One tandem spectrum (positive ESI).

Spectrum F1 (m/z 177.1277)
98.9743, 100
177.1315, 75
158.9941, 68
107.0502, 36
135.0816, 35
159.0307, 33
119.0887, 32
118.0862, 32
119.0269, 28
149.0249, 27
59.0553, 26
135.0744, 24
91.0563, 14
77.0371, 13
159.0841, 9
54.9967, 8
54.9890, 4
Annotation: Mass differences fit C3H6 to 135.0816. Small ions: 107.0502 C7H7O+. Elutes at 1.3 min.

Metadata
Organism or sample type: Mus musculus
Study design: Male C57BL6 mice were fed control or high-fat diet, some given streptozotocin, and some switched back from high-fat to control chow (diet reversal). Plasma, sciatic nerve and dorsal root ganglia were collected at 16 or 24 weeks of age to study effects on neuropathy by lipidomics.
Strain: C57BL/6
Material: dorsal root ganglia
Treatment: high-fat diet
Time: 24 weeks of age
Title: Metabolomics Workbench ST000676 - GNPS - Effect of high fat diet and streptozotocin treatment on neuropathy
